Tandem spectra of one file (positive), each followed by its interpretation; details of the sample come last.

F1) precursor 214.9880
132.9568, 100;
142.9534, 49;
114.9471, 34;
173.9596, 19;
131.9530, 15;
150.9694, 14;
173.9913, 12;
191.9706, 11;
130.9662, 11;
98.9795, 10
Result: Likely inorganic or metal-containing ion. Estimated probability 0.80. It comes off at 1 s.

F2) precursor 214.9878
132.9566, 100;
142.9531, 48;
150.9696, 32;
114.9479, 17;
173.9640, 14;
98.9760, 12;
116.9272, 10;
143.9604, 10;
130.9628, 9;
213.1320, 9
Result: Likely inorganic or metal-containing ion. This scan alone may not settle the call. Estimated probability 0.78. It comes off at 8 s.

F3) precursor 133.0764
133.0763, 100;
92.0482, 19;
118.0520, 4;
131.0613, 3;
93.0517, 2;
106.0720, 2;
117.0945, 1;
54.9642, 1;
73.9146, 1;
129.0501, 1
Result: Best ion formula, uncertain: C8H9N2+. This scan alone may not settle the call. Estimated probability 0.90. It comes off at 39 s.
Annotated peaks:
92.0482 C6H6N+ loss of C2H3N
133.0763 C8H9N2+ precursor

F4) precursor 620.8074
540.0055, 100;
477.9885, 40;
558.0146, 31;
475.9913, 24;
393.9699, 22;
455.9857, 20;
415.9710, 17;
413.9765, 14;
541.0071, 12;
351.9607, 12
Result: Likely inorganic or metal-containing ion. Estimated probability 0.80. It comes off at 41 s.

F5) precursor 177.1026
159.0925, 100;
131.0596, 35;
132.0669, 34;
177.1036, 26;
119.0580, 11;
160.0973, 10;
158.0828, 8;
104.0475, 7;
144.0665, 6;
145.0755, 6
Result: Likely formula C10H12N2O ([M+H]+, ion C10H13N2O+). This scan alone may not settle the call. Estimated probability 0.84. It comes off at 50 s.
Annotated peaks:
131.0596 C8H7N2+ loss of C2H6O
145.0755 C9H9N2+ loss of CH4O
159.0925 C10H11N2+ loss of H2O
177.1036 C10H13N2O+ precursor
Structure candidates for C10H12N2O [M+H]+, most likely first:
3-(1H-benzimidazol-2-yl)propan-1-ol, OCCCc1nc2ccccc2[nH]1: 0.37
something else: 0.63

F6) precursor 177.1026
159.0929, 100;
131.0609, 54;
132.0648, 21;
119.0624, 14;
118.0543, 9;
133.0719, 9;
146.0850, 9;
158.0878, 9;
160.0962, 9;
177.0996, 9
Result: Likely formula C10H12N2O ([M+H]+, ion C10H13N2O+). This scan alone may not settle the call. Estimated probability 0.84. It comes off at 51 s.
Annotated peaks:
131.0609 C8H7N2+ loss of C2H6O
159.0929 C10H11N2+ loss of H2O
Structure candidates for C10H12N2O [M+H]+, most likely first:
3-(1H-benzimidazol-2-yl)propan-1-ol, OCCCc1nc2ccccc2[nH]1: 0.37
something else: 0.63

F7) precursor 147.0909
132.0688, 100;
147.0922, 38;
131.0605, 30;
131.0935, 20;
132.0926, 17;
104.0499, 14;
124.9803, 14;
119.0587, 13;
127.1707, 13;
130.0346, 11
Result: Tentatively 2-Ethylbenzimidazole, CCc1nc2ccccc2[nH]1 (C9H10N2, [M+H]+). Estimated probability 0.60. It comes off at 58 s.
Annotated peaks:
104.0499 C7H6N+ loss of C2H5N
119.0587 C7H7N2+ loss of C2H4
131.0605 C8H7N2+ loss of CH4
147.0922 C9H11N2+ precursor
Structure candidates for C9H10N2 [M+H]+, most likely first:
2-Ethylbenzimidazole, CCc1nc2ccccc2[nH]1: 0.60
something else: 0.40

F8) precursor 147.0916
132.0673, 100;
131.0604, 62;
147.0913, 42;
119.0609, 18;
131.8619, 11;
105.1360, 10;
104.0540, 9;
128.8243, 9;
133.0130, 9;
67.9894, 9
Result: Neutral losses: C2H4 to 119.0609. Tentative formulas, best first: C9H11N2+ (48% of fragment height). The first would be C9H10N2 as [M+H]+. Assuming C9H11N2+: peaks explained: 131.0604 C8H7N2+, 119.0609 C7H7N2+. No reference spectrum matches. It comes off at 61 s.

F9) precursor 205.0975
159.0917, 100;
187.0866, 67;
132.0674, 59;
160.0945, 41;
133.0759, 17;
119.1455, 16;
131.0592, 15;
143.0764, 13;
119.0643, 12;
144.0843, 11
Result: Tentatively 4-(1H-benzimidazol-2-yl)butanoic acid, O=C(O)CCCc1nc2ccccc2[nH]1 (C11H12N2O2, [M+H]+). Class: Benzimidazoles. Estimated probability 0.59. It comes off at 68 s.
Annotated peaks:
131.0592 C8H7N2+ loss of C3H6O2
133.0759 C8H9N2+ loss of C3H4O2
159.0917 C10H11N2+ loss of CH2O2
187.0866 C11H11N2O+ loss of H2O
Structure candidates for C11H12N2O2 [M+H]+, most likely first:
4-(1H-benzimidazol-2-yl)butanoic acid, O=C(O)CCCc1nc2ccccc2[nH]1: 0.59
4-(1H-pyrrolo[3,2-c]pyridin-4-yl)butanoic acid, O=C(O)CCCc1nccc2[nH]ccc12: 0.09
something else: 0.32

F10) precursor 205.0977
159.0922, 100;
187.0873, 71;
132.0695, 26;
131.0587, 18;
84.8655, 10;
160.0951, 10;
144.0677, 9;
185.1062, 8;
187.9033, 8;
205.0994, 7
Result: Tentatively 4-(1H-benzimidazol-2-yl)butanoic acid, O=C(O)CCCc1nc2ccccc2[nH]1 (C11H12N2O2, [M+H]+). Class: Benzimidazoles. Estimated probability 0.59. It comes off at 70 s.
Annotated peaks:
131.0587 C8H7N2+ loss of C3H6O2
159.0922 C10H11N2+ loss of CH2O2
187.0873 C11H11N2O+ loss of H2O
205.0994 C11H13N2O2+ precursor
Structure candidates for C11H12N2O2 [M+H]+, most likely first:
4-(1H-benzimidazol-2-yl)butanoic acid, O=C(O)CCCc1nc2ccccc2[nH]1: 0.59
4-(1H-pyrrolo[3,2-c]pyridin-4-yl)butanoic acid, O=C(O)CCCc1nccc2[nH]ccc12: 0.09
something else: 0.32

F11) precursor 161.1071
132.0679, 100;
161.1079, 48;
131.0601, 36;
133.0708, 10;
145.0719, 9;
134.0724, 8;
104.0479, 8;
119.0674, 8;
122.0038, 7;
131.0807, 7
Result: Likely formula C10H12N2 ([M+H]+, ion C10H13N2+). Estimated probability 0.90. It comes off at 121 s.
Annotated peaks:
104.0479 C7H6N+ loss of C3H7N
131.0601 C8H7N2+ loss of C2H6
161.1079 C10H13N2+ precursor
Structure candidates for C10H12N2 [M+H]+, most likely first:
2-propyl-1H-benzimidazole, CCCc1nc2ccccc2[nH]1: 0.24
something else: 0.76

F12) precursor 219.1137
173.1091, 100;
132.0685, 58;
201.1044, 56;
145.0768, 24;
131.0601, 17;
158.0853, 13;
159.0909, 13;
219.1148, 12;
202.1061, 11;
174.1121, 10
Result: Tentatively 5-(1H-benzimidazol-2-yl)pentanoic acid, O=C(O)CCCCc1nc2ccccc2[nH]1 (C12H14N2O2, [M+H]+). Class: Benzimidazoles. Estimated probability 0.53. It comes off at 126 s.
Annotated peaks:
131.0601 C8H7N2+ loss of C4H8O2
145.0768 C9H9N2+ loss of C3H6O2
159.0909 C10H11N2+ loss of C2H4O2
173.1091 C11H13N2+ loss of CH2O2
201.1044 C12H13N2O+ loss of H2O
219.1148 C12H15N2O2+ precursor
Structure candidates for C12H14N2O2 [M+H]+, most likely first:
5-(1H-benzimidazol-2-yl)pentanoic acid, O=C(O)CCCCc1nc2ccccc2[nH]1: 0.53
5-pyrazolo[1,5-a]pyridin-2-ylpentanoic acid, O=C(O)CCCCc1cc2ccccn2n1: 0.03
something else: 0.44

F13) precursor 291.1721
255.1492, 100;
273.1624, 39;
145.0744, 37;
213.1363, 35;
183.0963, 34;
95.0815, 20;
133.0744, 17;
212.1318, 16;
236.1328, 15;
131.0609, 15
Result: Best ion formula, uncertain: C16H23N2O3+. This scan alone may not settle the call. Estimated probability 0.84. It comes off at 159 s.
Annotated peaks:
131.0609 C8H7N2+
133.0744 C8H9N2+
145.0744 C9H9N2+
255.1492 C16H19N2O+ loss of 2 H2O
273.1624 C16H21N2O2+ loss of H2O

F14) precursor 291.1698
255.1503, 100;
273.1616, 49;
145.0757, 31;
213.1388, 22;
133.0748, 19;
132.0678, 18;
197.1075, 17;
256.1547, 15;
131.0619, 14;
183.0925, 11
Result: Likely formula C16H22N2O3 ([M+H]+, ion C16H23N2O3+). Estimated probability 0.84. It comes off at 161 s.
Annotated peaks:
131.0619 C8H7N2+
133.0748 C8H9N2+
145.0757 C9H9N2+
197.1075 C13H13N2+ loss of C3H10O3
213.1388 C14H17N2+ loss of C2H6O3
255.1503 C16H19N2O+ loss of 2 H2O
273.1616 C16H21N2O2+ loss of H2O

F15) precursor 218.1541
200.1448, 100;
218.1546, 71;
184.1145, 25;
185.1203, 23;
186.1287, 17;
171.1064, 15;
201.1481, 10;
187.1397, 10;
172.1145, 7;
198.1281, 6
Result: Likely formula C14H19NO ([M+H]+, ion C14H20NO+). This scan alone may not settle the call. Estimated probability 0.72. It comes off at 168 s.
Annotated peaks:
186.1287 C13H16N+ loss of CH4O
200.1448 C14H18N+ loss of H2O
218.1546 C14H20NO+ precursor

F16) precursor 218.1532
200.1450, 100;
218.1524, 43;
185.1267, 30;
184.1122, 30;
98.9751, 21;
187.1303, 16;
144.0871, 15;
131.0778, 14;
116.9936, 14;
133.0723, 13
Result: Best ion formula, uncertain: C14H20NO+. Much of the strong signal is not assigned to this ion. It comes off at 171 s.

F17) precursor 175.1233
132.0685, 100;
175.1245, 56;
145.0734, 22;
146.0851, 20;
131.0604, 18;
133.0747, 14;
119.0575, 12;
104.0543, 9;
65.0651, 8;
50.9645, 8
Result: Likely formula C11H14N2 ([M+H]+, ion C11H15N2+). This scan alone may not settle the call. Estimated probability 0.82. It comes off at 174 s.
Annotated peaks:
131.0604 C8H7N2+ loss of C3H8
175.1245 C11H15N2+ precursor
Structure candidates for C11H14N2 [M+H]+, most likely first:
2-Butyl-1H-benzimidazole, CCCCc1nc2ccccc2[nH]1: 0.39
something else: 0.61

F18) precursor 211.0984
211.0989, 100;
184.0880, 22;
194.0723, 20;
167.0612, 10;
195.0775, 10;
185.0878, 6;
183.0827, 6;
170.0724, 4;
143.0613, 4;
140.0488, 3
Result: Tentatively 2,3-Phenazinediamine, Nc1cc2nc3ccccc3nc2cc1N or a related isomer (C12H10N4, [M+H]+). Class: Diazanaphthalenes. Estimated probability 0.56. It comes off at 183 s.
Annotated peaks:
140.0488 C10H6N+ loss of C2H5N3
143.0613 C9H7N2+ loss of C3H4N2
167.0612 C11H7N2+ loss of CH4N2
170.0724 C10H8N3+ loss of C2H3N
184.0880 C11H10N3+ loss of HCN
194.0723 C12H8N3+ loss of NH3
211.0989 C12H11N4+ precursor
Structure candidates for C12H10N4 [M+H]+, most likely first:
2,3-Phenazinediamine, Nc1cc2nc3ccccc3nc2cc1N: 0.47
phenazine-2,8-diamine, Nc1ccc2nc3ccc(N)cc3nc2c1: 0.05
phenazine-2,7-diamine, Nc1ccc2nc3cc(N)ccc3nc2c1: 0.05
phenazine-1,3-diamine, Nc1cc(N)c2nc3ccccc3nc2c1: 0.03
something else: 0.40

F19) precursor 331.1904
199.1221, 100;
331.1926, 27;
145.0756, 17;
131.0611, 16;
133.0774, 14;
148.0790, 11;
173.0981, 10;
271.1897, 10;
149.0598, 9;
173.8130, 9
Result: Best ion formula, uncertain: C21H23N4+. Estimated probability 0.57. It comes off at 183 s.
Annotated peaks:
131.0611 C8H7N2+
133.0774 C8H9N2+
145.0756 C9H9N2+
199.1221 C13H15N2+
331.1926 C21H23N4+ precursor

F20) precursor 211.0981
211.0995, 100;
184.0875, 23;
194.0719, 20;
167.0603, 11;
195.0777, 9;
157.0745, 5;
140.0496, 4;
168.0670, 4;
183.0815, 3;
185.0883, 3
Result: Tentatively 2,3-Phenazinediamine, Nc1cc2nc3ccccc3nc2cc1N or a related isomer (C12H10N4, [M+H]+). Class: Diazanaphthalenes. Estimated probability 0.56. It comes off at 184 s.
Annotated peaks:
140.0496 C10H6N+ loss of C2H5N3
157.0745 C10H9N2+ loss of C2H2N2
167.0603 C11H7N2+ loss of CH4N2
184.0875 C11H10N3+ loss of HCN
194.0719 C12H8N3+ loss of NH3
211.0995 C12H11N4+ precursor
Structure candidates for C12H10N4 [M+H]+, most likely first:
2,3-Phenazinediamine, Nc1cc2nc3ccccc3nc2cc1N: 0.47
phenazine-2,8-diamine, Nc1ccc2nc3ccc(N)cc3nc2c1: 0.05
phenazine-2,7-diamine, Nc1ccc2nc3cc(N)ccc3nc2c1: 0.05
phenazine-1,3-diamine, Nc1cc(N)c2nc3ccccc3nc2c1: 0.03
something else: 0.40

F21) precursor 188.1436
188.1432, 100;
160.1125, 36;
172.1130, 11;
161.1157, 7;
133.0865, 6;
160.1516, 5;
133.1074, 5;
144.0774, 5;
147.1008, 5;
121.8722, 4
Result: Ion formula C13H18N+; adduct and structure open. This scan alone may not settle the call. It comes off at 184 s.

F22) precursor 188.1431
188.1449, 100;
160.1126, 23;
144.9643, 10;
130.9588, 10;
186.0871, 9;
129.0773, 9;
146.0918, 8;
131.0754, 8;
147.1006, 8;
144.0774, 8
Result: Ion formula C13H18N+; adduct and structure open. This scan alone may not settle the call. It comes off at 185 s.

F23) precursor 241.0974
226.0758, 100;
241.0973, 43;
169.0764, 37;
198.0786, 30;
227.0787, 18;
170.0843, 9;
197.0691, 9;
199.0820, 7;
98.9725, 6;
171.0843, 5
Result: Likely formula C14H12N2O2 ([M+H]+, ion C14H13N2O2+). This scan alone may not settle the call. Estimated probability 0.77. It comes off at 196 s.
Annotated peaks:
169.0764 C11H9N2+ loss of C3H4O2
197.0691 C12H9N2O+ loss of C2H4O
241.0973 C14H13N2O2+ precursor

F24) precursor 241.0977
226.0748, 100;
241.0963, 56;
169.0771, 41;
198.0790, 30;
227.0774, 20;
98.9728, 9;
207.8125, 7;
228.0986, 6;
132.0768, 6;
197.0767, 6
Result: Likely formula C14H12N2O2 ([M+H]+, ion C14H13N2O2+). This scan alone may not settle the call. Estimated probability 0.77. It comes off at 197 s.
Annotated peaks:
169.0771 C11H9N2+ loss of C3H4O2
241.0963 C14H13N2O2+ precursor

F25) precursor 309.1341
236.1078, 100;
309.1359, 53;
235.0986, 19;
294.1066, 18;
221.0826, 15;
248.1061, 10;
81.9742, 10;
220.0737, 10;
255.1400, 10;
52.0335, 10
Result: Tentative formulas, best first: C16H22ClN2O2+ (53% of fragment height). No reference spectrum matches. It comes off at 197 s.

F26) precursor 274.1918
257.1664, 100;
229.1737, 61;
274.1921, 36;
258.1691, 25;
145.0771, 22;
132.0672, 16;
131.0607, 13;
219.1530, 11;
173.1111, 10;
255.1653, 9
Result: Likely formula C16H23N3O ([M+H]+, ion C16H24N3O+). This scan alone may not settle the call. Estimated probability 0.72. It comes off at 199 s.
Annotated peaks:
131.0607 C8H7N2+
145.0771 C9H9N2+
257.1664 C16H21N2O+ loss of NH3
274.1921 C16H24N3O+ precursor

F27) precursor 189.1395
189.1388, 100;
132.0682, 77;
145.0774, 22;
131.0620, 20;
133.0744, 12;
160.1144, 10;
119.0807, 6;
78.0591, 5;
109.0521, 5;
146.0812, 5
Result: Tentatively 2-pentyl-1H-benzimidazole, CCCCCc1nc2ccccc2[nH]1 (C12H16N2, [M+H]+). This scan alone may not settle the call. Estimated probability 0.58. It comes off at 204 s.
Annotated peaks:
131.0620 C8H7N2+ loss of C4H10
145.0774 C9H9N2+ loss of C3H8
Structure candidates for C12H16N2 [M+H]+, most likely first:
2-pentyl-1H-benzimidazole, CCCCCc1nc2ccccc2[nH]1: 0.58
2-(3-methylbutyl)-1H-pyrrolo[2,3-b]pyridine, CC(C)CCc1cc2cccnc2[nH]1: 0.05
something else: 0.37

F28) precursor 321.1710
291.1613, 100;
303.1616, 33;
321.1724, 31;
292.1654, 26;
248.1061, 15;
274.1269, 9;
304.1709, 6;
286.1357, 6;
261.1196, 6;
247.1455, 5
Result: Likely metal adduct ion. Estimated probability 0.63. It comes off at 214 s.

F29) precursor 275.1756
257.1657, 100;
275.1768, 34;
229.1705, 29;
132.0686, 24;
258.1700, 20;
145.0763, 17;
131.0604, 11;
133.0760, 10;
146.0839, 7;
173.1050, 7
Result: Tentatively 9-(1H-benzimidazol-2-yl)nonanoic acid, O=C(O)CCCCCCCCc1nc2ccccc2[nH]1 (C16H22N2O2, [M+H]+). Estimated probability 0.69. It comes off at 222 s.
Annotated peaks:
131.0604 C8H7N2+
133.0760 C8H9N2+
145.0763 C9H9N2+
229.1705 C15H21N2+ loss of CH2O2
257.1657 C16H21N2O+ loss of H2O
275.1768 C16H23N2O2+ precursor
Structure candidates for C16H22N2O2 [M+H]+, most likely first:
9-(1H-benzimidazol-2-yl)nonanoic acid, O=C(O)CCCCCCCCc1nc2ccccc2[nH]1: 0.69
something else: 0.31

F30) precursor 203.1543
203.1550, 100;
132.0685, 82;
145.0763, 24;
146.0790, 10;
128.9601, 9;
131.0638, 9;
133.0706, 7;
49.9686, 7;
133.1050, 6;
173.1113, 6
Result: Likely formula C13H18N2 ([M+H]+, ion C13H19N2+). This scan alone may not settle the call. Estimated probability 0.82. It comes off at 231 s.
Annotated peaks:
145.0763 C9H9N2+ loss of C4H10
203.1550 C13H19N2+ precursor
Structure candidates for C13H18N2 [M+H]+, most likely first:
2-hexyl-1H-benzimidazole, CCCCCCc1nc2ccccc2[nH]1: 0.17
something else: 0.83

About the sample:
Instrument: impact
Extract: carbon solid-phase filter
Method: injection 20 uL
Material: sea surface water
Data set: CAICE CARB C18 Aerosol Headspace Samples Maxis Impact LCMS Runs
